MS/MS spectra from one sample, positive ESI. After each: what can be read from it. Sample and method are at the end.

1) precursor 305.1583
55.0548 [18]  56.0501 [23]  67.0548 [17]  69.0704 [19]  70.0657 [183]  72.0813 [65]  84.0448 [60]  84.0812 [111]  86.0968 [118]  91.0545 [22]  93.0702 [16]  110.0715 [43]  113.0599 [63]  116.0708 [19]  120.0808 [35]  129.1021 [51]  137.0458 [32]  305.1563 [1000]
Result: By mass alone: 120.0808 C8H10N+, 116.0708 C5H10NO2+, 110.0715 C5H8N3+, 93.0702 C7H9+, 91.0545 C7H7+, 86.0968 C5H12N+, 84.0812 C5H10N+, 84.0448 C4H6NO+, 72.0813 C4H10N+, 70.0657 C4H8N+, 69.0704 C5H9+, 67.0548 C5H7+, 56.0501 C3H6N+, 55.0548 C4H7+. Retention time: 2.1 min.

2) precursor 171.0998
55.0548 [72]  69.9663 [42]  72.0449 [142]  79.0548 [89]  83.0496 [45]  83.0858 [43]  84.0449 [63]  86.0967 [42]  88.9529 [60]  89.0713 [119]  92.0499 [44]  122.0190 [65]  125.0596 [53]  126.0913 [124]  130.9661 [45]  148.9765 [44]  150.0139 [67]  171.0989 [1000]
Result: Best ion formula, uncertain: C12H12N+. What was isolated is the M+1 isotope of that ion. Retention time: 2.2 min.

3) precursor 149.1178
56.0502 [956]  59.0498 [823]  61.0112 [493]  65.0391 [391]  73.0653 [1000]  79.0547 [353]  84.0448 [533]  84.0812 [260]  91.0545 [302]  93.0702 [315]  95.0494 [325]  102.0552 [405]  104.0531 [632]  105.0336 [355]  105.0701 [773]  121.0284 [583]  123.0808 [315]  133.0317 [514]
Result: By mass alone: 84.0812 C5H10N+, 73.0653 C4H9O+, 59.0498 C3H7O+. Retention time: 2.2 min.

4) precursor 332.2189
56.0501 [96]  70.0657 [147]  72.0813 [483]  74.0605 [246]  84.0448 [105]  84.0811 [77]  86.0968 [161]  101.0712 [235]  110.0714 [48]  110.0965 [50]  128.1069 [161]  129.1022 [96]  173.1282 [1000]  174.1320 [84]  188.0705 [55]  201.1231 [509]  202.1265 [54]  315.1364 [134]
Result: Ion C15H30N3O5+, likely [M+H]+ of C15H29N3O5; structure open. Retention time: 2.2 min.
Chance of each structure for C15H29N3O5 [M+H]+: Thr-Val-Leu, CC(C)CC(NC(=O)C(NC(=O)C(N)C(C)O)C(C)C)C(=O)O: 20% | Thr-Val-Ile, CCC(C)C(NC(=O)C(NC(=O)C(N)C(C)O)C(C)C)C(=O)O: 14% | something else: 66%
Assigned peaks: 56.0501: C3H6N+ | 70.0657: C4H8N+ | 72.0813: C4H10N+ | 74.0605: C3H8NO+ | 84.0448: C4H6NO+ | 84.0811: C5H10N+ | 86.0968: C5H12N+ | 101.0712: C4H9N2O+ | 110.0714: C5H8N3+ | 110.0965: C7H12N+ | 128.1069: C7H14NO+ | 129.1022: C6H13N2O+ | 173.1282: C8H17N2O2+ | 201.1231: C9H17N2O3+

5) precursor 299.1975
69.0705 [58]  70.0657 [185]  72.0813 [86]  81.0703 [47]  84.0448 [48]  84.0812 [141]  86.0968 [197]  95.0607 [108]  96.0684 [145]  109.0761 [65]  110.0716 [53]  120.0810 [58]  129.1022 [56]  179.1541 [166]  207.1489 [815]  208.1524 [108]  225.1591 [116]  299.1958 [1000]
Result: Tentative formulas, best first: C15H27N2O4+ 0.59. If right, neutral C15H26N2O4, [M+H]+. Under C15H27N2O4+: peaks explained: 225.1591 C12H21N2O2+, 207.1489 C12H19N2O+, 179.1541 C11H19N2+, 129.1022 C6H13N2O+, 120.0810 C8H10N+, 109.0761 C6H9N2+, 95.0607 C5H7N2+, 86.0968 C5H12N+, 84.0812 C5H10N+, 84.0448 C4H6NO+, 81.0703 C6H9+, 72.0813 C4H10N+, 70.0657 C4H8N+, 69.0705 C5H9+. Retention time: 2.2 min.

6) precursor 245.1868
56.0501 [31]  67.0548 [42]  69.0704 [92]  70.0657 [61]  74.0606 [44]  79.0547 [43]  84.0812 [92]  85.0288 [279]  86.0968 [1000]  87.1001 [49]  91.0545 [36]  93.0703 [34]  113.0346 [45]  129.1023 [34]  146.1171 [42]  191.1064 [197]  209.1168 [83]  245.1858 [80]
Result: Ion C12H25N2O3+, likely [M+H]+ of C12H24N2O3; structure open. Class: Carboxylic acids and derivatives. Retention time: 2.2 min.
Assigned peaks: 67.0548: C5H7+ | 69.0704: C5H9+ | 70.0657: C4H8N+ | 74.0606: C3H8NO+ | 79.0547: C6H7+ | 84.0812: C5H10N+ | 85.0288: C4H5O2+ | 86.0968: C5H12N+ | 113.0346: C4H5N2O2+ | 146.1171: C7H16NO2+ (C5H9NO lost) | 245.1858: precursor

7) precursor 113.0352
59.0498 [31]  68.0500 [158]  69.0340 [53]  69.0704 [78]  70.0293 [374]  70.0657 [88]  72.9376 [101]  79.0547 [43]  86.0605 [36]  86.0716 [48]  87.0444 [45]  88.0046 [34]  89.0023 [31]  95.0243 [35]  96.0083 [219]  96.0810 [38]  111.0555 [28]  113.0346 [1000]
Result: Tentatively Uracil, O=c1cc[nH]c(=O)[nH]1 (C4H4N2O2, [M+H]+). Retention time: 2.2 min.

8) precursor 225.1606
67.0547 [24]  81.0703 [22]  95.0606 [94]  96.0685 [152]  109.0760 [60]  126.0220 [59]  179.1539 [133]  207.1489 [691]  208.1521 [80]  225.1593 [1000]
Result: Ion C12H21N2O2+, likely [M+H]+ of C12H20N2O2; structure open. Retention time: 2.2 min.
Assigned peaks: 95.0606: C5H7N2+ | 109.0760: C6H9N2+ | 179.1539: C11H19N2+ (CH2O2 lost) | 207.1489: C12H19N2O+ (H2O lost) | 225.1593: precursor

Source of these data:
Species: Mus musculus
Instrument: Q Exactive Plus
Study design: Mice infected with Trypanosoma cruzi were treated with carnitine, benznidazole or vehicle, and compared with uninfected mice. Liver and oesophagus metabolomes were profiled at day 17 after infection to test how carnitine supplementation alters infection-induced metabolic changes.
Strain: C3H/HeJ
Material: oesophagus
Health: acute Chagas disease
Treatment: infected, benznidazole
Method: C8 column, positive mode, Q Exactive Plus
Time: 17 days after infection
Title: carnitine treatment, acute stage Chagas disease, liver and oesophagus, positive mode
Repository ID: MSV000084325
